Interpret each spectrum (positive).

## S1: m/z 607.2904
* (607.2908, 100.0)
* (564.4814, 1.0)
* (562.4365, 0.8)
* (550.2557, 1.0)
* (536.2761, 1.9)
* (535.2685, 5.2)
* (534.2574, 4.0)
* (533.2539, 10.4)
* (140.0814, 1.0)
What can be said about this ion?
Ion formula probably C36H39N4O5+. Another ion of the same compound would help confirm this. Retention 19.3 min.

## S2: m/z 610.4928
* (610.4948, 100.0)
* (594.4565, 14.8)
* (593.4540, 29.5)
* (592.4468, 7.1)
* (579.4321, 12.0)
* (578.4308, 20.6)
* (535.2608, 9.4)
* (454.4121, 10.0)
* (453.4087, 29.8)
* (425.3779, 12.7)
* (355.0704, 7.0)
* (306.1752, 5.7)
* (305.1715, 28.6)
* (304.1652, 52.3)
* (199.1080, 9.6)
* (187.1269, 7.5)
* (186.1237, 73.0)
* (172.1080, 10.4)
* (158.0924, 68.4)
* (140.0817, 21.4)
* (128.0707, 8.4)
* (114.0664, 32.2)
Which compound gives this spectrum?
Low-mass fragments fit 172.1080 C7H14N3O2+, 158.0924 C6H12N3O2+, 140.0817 C6H10N3O+, 114.0664 C4H8N3O+. Retention 19.3 min.

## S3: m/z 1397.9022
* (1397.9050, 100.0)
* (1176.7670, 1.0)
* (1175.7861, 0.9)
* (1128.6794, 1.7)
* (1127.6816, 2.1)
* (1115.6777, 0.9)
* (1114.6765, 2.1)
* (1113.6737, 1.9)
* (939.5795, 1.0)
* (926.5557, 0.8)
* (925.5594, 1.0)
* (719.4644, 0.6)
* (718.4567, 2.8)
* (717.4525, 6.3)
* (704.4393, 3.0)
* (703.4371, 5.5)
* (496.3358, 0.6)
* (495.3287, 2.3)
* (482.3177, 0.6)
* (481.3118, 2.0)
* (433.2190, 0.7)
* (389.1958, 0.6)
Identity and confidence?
Ion formula probably C77H130NaO20+. Retention 19.3 min.

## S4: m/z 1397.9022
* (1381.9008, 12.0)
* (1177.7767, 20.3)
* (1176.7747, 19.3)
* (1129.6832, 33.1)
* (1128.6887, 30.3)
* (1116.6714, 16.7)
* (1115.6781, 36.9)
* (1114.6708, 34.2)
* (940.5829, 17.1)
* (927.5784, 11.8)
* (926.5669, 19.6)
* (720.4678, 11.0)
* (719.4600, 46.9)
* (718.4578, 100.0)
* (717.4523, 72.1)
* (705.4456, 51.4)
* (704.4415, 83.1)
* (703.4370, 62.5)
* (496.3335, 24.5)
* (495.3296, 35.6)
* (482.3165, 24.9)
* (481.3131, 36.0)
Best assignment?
Ion formula probably C77H130NaO20+. Some main peaks are unassigned, so the spectrum may be mixed. Retention 19.3 min.

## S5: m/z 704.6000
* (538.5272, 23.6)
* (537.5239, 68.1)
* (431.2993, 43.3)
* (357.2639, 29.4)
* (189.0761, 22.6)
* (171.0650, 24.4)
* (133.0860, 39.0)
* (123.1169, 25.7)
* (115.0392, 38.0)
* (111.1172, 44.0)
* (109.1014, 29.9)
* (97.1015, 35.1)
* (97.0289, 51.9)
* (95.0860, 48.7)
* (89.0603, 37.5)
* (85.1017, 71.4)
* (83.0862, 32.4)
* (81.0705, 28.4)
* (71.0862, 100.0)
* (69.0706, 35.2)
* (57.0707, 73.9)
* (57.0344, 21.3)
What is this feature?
Tentatively CCCCCCC(C)CCCCCCCCCOCC(COC1C(O)C(O)C(O)C1O)OC(=O)CCCCCCCCCCC(C)CC or a related isomer (C40H78O8, [M+NH4]+). Retention 19.3 min.
Peak formulas, by exact mass: 57.0344 C3H5O+; 57.0707 C4H9+; 69.0706 C5H9+; 71.0862 C5H11+; 81.0705 C6H9+; 83.0862 C6H11+; 85.1017 C6H13+; 95.0860 C7H11+; 97.0289 C5H5O2+; 97.1015 C7H13+; 109.1014 C8H13+; 111.1172 C8H15+; 115.0392 C5H7O3+; 123.1169 C9H15+; 171.0650 C8H11O4+; 189.0761 C8H13O5+; 357.2639 C20H37O5+; 537.5239 C35H69O3+ (loss of C5H13NO5)

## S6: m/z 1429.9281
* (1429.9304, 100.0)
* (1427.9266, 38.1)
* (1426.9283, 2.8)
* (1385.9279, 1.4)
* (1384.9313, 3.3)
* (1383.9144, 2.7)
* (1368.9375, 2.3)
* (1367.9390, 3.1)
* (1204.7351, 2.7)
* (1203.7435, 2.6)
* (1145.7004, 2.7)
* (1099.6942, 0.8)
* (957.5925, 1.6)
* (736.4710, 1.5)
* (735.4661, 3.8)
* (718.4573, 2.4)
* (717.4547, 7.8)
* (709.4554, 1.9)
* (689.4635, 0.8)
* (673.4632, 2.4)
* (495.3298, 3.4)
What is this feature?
Ion formula probably C78H134NaO21+. Another ion of the same compound would help confirm this. Retention 19.3 min.

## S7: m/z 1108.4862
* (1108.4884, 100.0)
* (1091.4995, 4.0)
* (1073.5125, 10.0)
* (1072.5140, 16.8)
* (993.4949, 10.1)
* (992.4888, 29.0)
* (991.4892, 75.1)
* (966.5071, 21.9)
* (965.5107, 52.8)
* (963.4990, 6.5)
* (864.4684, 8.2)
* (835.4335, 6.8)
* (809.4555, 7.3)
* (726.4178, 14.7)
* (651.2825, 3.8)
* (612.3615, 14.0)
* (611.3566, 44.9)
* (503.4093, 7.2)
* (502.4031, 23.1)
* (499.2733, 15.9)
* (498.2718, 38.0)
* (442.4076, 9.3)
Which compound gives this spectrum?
Tentatively CC=CC1CC2C(=O)OC(C)C(NC(=O)C(CC(C)C)NC(=O)c3ccc(Cl)n3O)C(=O)NC(C(C)c3ccccc3)C(=O)NC(CC3CC3[N+](=O)[O-])C(=O)NC(C(C)c3ccccc3)C(=O)NC(C(C)CC)C(=O)N2C1 or a related isomer (C55H72ClN9O12, [M+Na]+). Retention 19.3 min.
Peak formulas, by exact mass: 442.4076 C30H52NO+; 1072.5140 C55H71N9NaO12+ (loss of HCl); 1108.4884 C55H72ClN9NaO12+ precursor

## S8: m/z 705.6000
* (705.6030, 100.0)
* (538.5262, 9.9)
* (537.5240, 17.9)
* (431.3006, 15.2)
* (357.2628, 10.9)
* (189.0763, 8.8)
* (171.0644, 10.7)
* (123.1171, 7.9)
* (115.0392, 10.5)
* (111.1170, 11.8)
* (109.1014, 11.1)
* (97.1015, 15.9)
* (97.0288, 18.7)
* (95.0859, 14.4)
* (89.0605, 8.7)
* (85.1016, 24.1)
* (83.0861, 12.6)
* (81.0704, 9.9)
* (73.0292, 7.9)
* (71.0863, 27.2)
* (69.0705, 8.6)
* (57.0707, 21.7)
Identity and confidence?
Low-mass fragments fit 123.1171 C9H15+, 115.0392 C5H7O3+, 111.1170 C8H15+, 109.1014 C8H13+, 97.1015 C7H13+, 97.0288 C5H5O2+, 95.0859 C7H11+, 89.0605 C4H9O2+, 85.1016 C6H13+, 83.0861 C6H11+, 81.0704 C6H9+, 73.0292 C3H5O2+, 71.0863 C5H11+, 69.0705 C5H9+, 57.0707 C4H9+. Possible markers: 89.0605 (polyethylene glycol unit). Retention 19.3 min.

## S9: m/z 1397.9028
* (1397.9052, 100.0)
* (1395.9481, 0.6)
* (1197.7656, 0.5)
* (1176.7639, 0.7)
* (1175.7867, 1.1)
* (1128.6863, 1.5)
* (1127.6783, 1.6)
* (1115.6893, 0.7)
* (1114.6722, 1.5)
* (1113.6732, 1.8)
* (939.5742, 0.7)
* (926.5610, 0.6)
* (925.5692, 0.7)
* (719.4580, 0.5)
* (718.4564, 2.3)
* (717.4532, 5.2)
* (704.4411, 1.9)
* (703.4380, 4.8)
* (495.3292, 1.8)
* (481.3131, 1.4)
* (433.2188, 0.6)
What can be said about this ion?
Ion formula probably C77H130NaO20+. Retention 19.3 min.

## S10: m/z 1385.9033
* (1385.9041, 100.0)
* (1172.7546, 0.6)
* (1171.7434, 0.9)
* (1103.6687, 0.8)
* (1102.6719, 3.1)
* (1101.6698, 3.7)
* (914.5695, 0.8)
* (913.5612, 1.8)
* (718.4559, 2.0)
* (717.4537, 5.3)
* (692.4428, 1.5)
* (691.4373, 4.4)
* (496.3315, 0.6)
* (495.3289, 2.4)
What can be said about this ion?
Ion C76H130NaO20+, likely [M+Na]+ of C76H130O20; structure open. Retention 19.4 min.

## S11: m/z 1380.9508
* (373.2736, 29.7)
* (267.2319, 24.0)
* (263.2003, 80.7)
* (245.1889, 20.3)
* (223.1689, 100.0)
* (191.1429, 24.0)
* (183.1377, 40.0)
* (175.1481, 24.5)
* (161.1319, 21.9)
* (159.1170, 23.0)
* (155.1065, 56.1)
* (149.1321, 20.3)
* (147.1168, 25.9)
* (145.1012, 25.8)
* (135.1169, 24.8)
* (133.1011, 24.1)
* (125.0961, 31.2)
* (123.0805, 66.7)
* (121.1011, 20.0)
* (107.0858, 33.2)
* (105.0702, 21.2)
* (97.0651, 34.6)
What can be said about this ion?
Ion formula probably C76H134NO20+. Retention 19.3 min.
Peak formulas, by exact mass: 97.0651 C6H9O+; 105.0702 C8H9+; 107.0858 C8H11+; 121.1011 C9H13+; 123.0805 C8H11O+; 125.0961 C8H13O+; 133.1011 C10H13+; 135.1169 C10H15+; 145.1012 C11H13+; 147.1168 C11H15+; 149.1321 C11H17+; 155.1065 C9H15O2+; 159.1170 C12H15+; 175.1481 C13H19+; 183.1377 C11H19O2+; 191.1429 C13H19O+; 267.2319 C17H31O2+; 373.2736 C24H37O3+

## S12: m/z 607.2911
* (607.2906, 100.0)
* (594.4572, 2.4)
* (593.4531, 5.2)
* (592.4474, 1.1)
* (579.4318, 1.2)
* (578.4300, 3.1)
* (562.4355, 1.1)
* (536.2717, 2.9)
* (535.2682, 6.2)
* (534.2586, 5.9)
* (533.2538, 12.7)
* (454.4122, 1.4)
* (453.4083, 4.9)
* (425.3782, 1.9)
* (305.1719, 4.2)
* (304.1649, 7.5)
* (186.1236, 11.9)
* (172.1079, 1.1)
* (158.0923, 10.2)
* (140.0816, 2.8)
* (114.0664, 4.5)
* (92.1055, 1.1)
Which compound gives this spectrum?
Ion formula probably C36H39N4O5+. Another ion of the same compound would help confirm this. Retention 19.2 min.

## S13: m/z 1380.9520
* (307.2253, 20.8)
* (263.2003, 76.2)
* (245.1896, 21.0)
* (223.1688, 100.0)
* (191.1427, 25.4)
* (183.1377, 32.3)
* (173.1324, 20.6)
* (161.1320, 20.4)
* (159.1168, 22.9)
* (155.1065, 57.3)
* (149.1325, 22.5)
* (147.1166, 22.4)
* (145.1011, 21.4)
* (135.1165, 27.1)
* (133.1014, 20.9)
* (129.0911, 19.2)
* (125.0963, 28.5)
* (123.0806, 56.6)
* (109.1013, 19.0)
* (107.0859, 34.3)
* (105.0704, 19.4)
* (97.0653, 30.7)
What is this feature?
Ion formula probably C76H134NO20+. Retention 19.3 min.
Peak formulas, by exact mass: 97.0653 C6H9O+; 105.0704 C8H9+; 107.0859 C8H11+; 109.1013 C8H13+; 123.0806 C8H11O+; 125.0963 C8H13O+; 129.0911 C7H13O2+; 133.1014 C10H13+; 135.1165 C10H15+; 145.1011 C11H13+; 147.1166 C11H15+; 149.1325 C11H17+; 155.1065 C9H15O2+; 159.1168 C12H15+; 173.1324 C13H17+

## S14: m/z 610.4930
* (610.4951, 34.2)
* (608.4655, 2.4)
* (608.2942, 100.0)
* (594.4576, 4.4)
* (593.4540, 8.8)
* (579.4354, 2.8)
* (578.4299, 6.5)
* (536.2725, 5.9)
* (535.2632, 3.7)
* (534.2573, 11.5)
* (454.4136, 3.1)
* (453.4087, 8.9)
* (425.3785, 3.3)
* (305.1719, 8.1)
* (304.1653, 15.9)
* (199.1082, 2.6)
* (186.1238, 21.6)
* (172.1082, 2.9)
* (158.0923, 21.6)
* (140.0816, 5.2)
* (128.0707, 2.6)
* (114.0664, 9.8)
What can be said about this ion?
Low-mass fragments fit 158.0923 C6H12N3O2+, 114.0664 C4H8N3O+. Retention 19.2 min.

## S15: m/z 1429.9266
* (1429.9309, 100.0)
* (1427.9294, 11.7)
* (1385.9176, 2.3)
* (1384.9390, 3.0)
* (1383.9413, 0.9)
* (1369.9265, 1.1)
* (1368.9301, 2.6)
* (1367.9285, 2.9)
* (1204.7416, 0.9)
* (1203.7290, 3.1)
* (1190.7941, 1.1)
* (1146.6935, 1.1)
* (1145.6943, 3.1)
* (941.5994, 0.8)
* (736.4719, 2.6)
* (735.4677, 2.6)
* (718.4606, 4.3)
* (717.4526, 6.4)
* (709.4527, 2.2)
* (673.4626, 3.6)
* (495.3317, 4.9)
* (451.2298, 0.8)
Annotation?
Ion formula probably C78H134NaO21+. Another ion of the same compound would help confirm this. Retention 19.3 min.

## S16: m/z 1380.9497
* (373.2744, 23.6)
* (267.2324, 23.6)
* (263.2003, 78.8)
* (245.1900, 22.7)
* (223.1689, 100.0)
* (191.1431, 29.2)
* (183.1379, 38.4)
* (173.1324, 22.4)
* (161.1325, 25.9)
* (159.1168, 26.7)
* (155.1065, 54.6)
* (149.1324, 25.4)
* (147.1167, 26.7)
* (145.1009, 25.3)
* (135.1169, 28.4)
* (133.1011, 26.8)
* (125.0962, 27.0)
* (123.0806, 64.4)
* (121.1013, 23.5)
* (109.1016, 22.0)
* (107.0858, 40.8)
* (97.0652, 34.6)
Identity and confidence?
Ion formula probably C76H134NO20+. Retention 19.3 min.
Peak formulas, by exact mass: 97.0652 C6H9O+; 107.0858 C8H11+; 109.1016 C8H13+; 121.1013 C9H13+; 123.0806 C8H11O+; 125.0962 C8H13O+; 133.1011 C10H13+; 135.1169 C10H15+; 145.1009 C11H13+; 147.1167 C11H15+; 149.1324 C11H17+; 155.1065 C9H15O2+; 159.1168 C12H15+; 161.1325 C12H17+; 173.1324 C13H17+; 183.1379 C11H19O2+; 191.1431 C13H19O+; 245.1900 C17H25O+; 267.2324 C17H31O2+; 373.2744 C24H37O3+

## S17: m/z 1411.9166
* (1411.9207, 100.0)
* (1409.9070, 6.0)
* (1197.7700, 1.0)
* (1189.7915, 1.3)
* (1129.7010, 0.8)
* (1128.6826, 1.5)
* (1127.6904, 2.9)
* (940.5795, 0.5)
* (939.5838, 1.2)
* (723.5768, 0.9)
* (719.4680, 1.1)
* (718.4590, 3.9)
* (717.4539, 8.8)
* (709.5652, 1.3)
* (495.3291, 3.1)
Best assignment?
Ion formula probably C78H132NaO20+. Retention 19.3 min.

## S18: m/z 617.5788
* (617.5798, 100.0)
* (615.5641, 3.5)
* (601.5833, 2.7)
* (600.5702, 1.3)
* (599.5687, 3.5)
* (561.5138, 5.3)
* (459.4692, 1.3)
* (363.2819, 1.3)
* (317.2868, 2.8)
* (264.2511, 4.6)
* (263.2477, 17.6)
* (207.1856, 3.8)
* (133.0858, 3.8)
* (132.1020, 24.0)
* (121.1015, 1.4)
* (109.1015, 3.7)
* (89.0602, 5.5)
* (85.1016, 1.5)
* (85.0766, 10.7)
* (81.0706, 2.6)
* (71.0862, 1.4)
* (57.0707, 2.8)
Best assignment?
Low-mass fragments fit 121.1015 C9H13+, 109.1015 C8H13+, 89.0602 C4H9O2+, 85.1016 C6H13+, 85.0766 C4H9N2+, 81.0706 C6H9+, 71.0862 C5H11+, 57.0707 C4H9+. Possible markers: 89.0602 (polyethylene glycol unit). Retention 19.3 min.

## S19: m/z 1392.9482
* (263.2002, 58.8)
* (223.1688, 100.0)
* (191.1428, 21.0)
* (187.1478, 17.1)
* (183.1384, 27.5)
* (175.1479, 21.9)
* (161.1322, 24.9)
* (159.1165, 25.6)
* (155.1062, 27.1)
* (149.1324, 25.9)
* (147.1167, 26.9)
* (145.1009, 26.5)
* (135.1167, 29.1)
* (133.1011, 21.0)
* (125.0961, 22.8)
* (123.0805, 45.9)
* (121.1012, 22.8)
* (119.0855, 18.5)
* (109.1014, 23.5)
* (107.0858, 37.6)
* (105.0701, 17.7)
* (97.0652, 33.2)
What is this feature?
Ion formula probably C77H134NO20+. Retention 19.3 min.
Peak formulas, by exact mass: 97.0652 C6H9O+; 105.0701 C8H9+; 107.0858 C8H11+; 109.1014 C8H13+; 119.0855 C9H11+; 121.1012 C9H13+; 123.0805 C8H11O+; 125.0961 C8H13O+; 133.1011 C10H13+; 135.1167 C10H15+; 145.1009 C11H13+; 147.1167 C11H15+; 149.1324 C11H17+; 159.1165 C12H15+; 161.1322 C12H17+; 175.1479 C13H19+; 183.1384 C11H19O2+; 191.1428 C13H19O+

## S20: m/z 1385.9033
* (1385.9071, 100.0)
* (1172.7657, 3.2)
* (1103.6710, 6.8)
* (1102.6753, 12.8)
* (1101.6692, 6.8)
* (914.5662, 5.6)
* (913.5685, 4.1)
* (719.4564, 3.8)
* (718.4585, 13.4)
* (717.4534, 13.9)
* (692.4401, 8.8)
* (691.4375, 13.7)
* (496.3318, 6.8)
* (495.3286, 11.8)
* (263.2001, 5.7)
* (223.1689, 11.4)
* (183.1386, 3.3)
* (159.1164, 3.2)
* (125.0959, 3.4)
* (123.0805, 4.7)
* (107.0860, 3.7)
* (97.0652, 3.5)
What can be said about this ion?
Ion C76H130NaO20+, likely [M+Na]+ of C76H130O20; structure open. Another ion of the same compound would help confirm this. Retention 19.3 min.
Peak formulas, by exact mass: 97.0652 C6H9O+; 107.0860 C8H11+; 123.0805 C8H11O+; 125.0959 C8H13O+; 183.1386 C11H19O2+; 263.2001 C15H28NaO2+; 495.3286 C35H43O2+; 496.3318 C33H45NaO2+•; 914.5662 C48H82O16+•; 1101.6692 C59H98NaO17+; 1103.6710 C55H100NaO20+; 1172.7657 C66H108O17+•; 1385.9071 C76H130NaO20+ precursor

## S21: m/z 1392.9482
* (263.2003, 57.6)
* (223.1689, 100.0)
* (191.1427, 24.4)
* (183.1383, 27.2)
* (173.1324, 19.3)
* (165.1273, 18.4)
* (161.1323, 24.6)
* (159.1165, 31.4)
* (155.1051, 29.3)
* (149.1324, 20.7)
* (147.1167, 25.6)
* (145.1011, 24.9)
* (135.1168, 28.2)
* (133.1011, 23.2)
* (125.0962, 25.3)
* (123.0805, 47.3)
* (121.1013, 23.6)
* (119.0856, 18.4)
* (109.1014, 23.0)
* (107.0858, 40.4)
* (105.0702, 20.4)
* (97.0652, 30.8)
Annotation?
Ion formula probably C77H134NO20+. Retention 19.3 min.
Peak formulas, by exact mass: 97.0652 C6H9O+; 105.0702 C8H9+; 107.0858 C8H11+; 109.1014 C8H13+; 119.0856 C9H11+; 121.1013 C9H13+; 123.0805 C8H11O+; 125.0962 C8H13O+; 133.1011 C10H13+; 135.1168 C10H15+; 145.1011 C11H13+; 147.1167 C11H15+; 149.1324 C11H17+; 159.1165 C12H15+; 161.1323 C12H17+; 165.1273 C11H17O+; 173.1324 C13H17+; 183.1383 C11H19O2+

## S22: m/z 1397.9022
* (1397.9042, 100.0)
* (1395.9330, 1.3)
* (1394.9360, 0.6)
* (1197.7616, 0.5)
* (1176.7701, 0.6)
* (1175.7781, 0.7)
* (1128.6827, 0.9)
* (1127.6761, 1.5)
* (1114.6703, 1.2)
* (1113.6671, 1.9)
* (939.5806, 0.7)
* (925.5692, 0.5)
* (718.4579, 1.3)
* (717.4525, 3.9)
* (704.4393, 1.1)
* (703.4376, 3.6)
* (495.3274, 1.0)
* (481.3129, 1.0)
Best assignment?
Ion C77H130NaO20+, likely [M+Na]+ of C77H130O20; structure open. Retention 19.3 min.

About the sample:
Organism: Theonella swinhoei
Instrument: Q Exactive
Preparation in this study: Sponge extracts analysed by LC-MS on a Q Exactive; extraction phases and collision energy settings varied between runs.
Material: sponge tissue
Data set: Theonella swinhoei (white chemotype)
